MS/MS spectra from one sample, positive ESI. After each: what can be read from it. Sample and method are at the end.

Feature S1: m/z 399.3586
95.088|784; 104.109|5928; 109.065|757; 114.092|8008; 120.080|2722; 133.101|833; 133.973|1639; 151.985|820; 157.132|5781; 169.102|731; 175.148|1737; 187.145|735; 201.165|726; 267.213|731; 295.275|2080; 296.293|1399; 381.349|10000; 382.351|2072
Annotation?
Tentative composition C23H47N2O3+. RT 7.4 min.
Peaks: 381.349 = C23H45N2O2+ (loss of H2O); 296.293 = C19H38NO+; 295.275 = C18H35N2O+; 201.165 = C15H21+; 187.145 = C9H19N2O2+; 175.148 = C13H19+; 169.102 = C13H13+; 133.101 = C10H13+; 120.080 = C8H10N+; 114.092 = C6H12NO+; 109.065 = C7H9O+

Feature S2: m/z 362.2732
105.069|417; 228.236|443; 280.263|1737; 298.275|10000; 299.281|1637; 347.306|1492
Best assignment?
Candidate ion formulas, none certain: C19H40NO3S+, score 0.49; C22H36NO3+, score 0.19. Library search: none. RT 6.2 min.

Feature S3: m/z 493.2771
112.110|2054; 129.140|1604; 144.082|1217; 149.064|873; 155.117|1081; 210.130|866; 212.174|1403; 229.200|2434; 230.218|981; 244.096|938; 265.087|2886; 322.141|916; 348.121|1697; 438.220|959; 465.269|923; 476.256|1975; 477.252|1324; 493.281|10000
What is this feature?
Fragments with one fitting formula: 144.082 C10H10N+, 129.140 C7H17N2+. Formula: undetermined. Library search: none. RT 1.4 min.

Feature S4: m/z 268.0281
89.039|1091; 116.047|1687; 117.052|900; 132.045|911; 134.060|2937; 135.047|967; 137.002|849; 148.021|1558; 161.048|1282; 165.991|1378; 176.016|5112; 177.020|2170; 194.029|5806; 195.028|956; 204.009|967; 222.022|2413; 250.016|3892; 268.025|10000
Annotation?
Tentative composition C11H10NO5S+. RT 3.0 min.
Peaks: 268.025 = C11H10NO5S+ (precursor); 250.016 = C11H8NO4S+ (loss of H2O); 222.022 = C10H8NO3S+ (loss of CH2O2); 195.028 = C9H7O5+ (loss of C2H3NS); 194.029 = C9H8NO2S+ (loss of C2H2O3); 176.016 = C9H6NOS+ (loss of C2H4O4); 148.021 = C8H6NS+; 134.060 = C8H8NO+; 132.045 = C8H6NO+; 89.039 = C7H5+

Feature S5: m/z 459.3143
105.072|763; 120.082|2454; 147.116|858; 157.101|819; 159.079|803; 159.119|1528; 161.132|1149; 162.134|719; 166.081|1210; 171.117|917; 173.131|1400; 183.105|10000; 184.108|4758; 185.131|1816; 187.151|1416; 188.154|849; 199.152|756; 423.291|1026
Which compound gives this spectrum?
Neutral losses: 2 H2O to 423.291. Fragments with one fitting formula: 120.082 C8H10N+. Formula: undetermined. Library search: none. RT 5.1 min.

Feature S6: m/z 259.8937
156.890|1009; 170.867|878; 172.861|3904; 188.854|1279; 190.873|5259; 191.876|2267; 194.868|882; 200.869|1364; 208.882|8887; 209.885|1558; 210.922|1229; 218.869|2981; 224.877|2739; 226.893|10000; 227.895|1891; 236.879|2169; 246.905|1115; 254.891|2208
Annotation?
Likely inorganic or metal-containing ion. RT 12.2 min.

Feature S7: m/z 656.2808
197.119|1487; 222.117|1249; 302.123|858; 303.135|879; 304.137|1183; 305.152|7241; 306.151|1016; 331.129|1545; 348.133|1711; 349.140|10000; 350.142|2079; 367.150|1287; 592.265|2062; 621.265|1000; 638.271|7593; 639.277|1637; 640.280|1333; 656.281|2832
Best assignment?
Neutral losses: H2O to 638.271, CH2O2 + H2O to 592.265. Candidate ion formulas, none certain: C33H42N3O11+, score 0.11. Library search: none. RT 4.2 min.

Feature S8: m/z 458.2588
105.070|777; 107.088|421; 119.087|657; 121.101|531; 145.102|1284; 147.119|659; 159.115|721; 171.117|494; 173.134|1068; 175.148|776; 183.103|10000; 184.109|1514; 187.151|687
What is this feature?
Fragments with one fitting formula: 145.102 C11H13+, 105.070 C8H9+. Formula: undetermined. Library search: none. RT 5.3 min.

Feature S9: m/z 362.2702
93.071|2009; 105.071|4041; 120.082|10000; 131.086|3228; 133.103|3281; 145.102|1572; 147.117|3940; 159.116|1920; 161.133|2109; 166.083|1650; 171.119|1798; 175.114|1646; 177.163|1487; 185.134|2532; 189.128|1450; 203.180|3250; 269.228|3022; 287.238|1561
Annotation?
Ion C22H36NO3+, likely [M+H]+ of C22H35NO3; structure open. RT 7.2 min.
Peaks: 287.238 = C20H31O+ (loss of C2H5NO2); 269.228 = C20H29+ (loss of C2H7NO3); 203.180 = C15H23+; 189.128 = C13H17O+; 185.134 = C14H17+; 177.163 = C13H21+; 175.114 = C12H15O+; 171.119 = C13H15+; 161.133 = C12H17+; 159.116 = C12H15+; 147.117 = C11H15+; 145.102 = C11H13+; 133.103 = C10H13+; 131.086 = C10H11+; 120.082 = C8H10N+; 105.071 = C8H9+; 93.071 = C7H9+

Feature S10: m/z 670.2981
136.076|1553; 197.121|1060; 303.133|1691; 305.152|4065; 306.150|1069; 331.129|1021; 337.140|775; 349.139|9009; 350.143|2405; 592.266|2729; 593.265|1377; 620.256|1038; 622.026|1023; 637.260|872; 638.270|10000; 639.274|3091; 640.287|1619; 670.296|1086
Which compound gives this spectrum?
Neutral losses: CH2O to 640.287, CH4O to 638.270. Formula: undetermined. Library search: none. RT 4.4 min.

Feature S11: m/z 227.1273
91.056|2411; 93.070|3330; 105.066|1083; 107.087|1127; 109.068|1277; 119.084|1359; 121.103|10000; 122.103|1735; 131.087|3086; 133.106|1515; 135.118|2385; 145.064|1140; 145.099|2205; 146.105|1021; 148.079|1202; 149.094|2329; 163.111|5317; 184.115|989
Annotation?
Ion C12H19O4+, likely [M+H]+ of C12H18O4; structure open. RT 2.9 min.
Peaks: 163.111 = C11H15O+ (loss of CH2O2 + H2O); 145.064 = C10H9O+ (loss of C2H10O3); 135.118 = C10H15+ (loss of C2H4O4); 131.087 = C10H11+ (loss of C2H8O4); 121.103 = C9H13+; 107.087 = C8H11+; 93.070 = C7H9+; 91.056 = C7H7+
Chance of each structure for C12H18O4 [M+H]+: 12-hydroxyjasmonic acid, O=C(O)CC1CCC(=O)C1CC=CCCO (0.15); 5-[4-(5-oxooxolan-2-yl)butyl]oxolan-2-one, O=C1CCC(CCCCC2CCC(=O)O2)O1 (0.10); 3-(2-oxo-1-oxaspiro[4.5]decan-4-yl)propanoic acid, O=C(O)CCC1CC(=O)OC12CCCCC2 (0.03); something else (0.72)

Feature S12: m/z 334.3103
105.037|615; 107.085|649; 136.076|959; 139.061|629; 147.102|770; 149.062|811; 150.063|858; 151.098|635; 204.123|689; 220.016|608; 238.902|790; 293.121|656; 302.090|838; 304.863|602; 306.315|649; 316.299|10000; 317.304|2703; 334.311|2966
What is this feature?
Tentative composition C22H40NO+. A better scan would help confirm this. RT 8.7 min.
Peaks: 334.311 = C22H40NO+ (precursor); 316.299 = C22H38N+ (loss of H2O); 306.315 = C21H40N+ (loss of CO); 136.076 = C8H10NO+; 107.085 = C8H11+

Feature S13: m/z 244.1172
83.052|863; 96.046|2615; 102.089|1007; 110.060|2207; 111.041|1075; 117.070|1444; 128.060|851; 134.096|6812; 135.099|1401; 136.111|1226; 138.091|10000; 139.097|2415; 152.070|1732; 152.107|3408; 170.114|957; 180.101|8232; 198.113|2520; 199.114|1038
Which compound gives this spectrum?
Ion C11H18NO5+, likely [M+H]+ of C11H17NO5; structure open. RT 2.8 min.
Peaks: 198.113 = C10H16NO3+ (loss of CH2O2); 152.107 = C9H14NO+ (loss of C2H4O4); 152.070 = C8H10NO2+ (loss of C3H8O3); 138.091 = C8H12NO+; 136.111 = C9H14N+; 134.096 = C9H12N+; 117.070 = C9H9+; 110.060 = C6H8NO+

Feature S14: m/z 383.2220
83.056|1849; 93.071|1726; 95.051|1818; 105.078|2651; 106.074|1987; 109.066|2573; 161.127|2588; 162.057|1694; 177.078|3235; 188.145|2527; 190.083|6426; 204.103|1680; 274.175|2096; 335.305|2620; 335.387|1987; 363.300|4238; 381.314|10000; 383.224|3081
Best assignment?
Tentative composition C22H32NaO4+. A better scan would help confirm this. Much of the strong signal is not assigned to this ion. RT 6.1 min.

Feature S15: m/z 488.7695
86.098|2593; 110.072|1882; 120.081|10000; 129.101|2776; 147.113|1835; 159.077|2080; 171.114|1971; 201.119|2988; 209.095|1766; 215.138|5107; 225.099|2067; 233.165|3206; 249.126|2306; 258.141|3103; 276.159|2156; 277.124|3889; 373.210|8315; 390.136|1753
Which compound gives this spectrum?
Fragments with one fitting formula: 86.098 C5H12N+. Formula: undetermined. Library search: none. RT 3.3 min.

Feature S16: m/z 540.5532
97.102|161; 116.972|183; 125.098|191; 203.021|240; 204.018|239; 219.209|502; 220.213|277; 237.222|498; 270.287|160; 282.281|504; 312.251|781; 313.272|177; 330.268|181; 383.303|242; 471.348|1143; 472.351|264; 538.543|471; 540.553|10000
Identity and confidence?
Fragments with one fitting formula: 125.098 C8H13O+, 97.102 C7H13+. Formula: undetermined. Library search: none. RT 10.0 min.

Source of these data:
Organism: Mus musculus
Acquired on: impact
This injection: material: caecum tissue; method: C18 RP-UHPLC, Bruker Maxis Impact, positive ESI; health: healthy; extract: methanol-water (1:1)
Project: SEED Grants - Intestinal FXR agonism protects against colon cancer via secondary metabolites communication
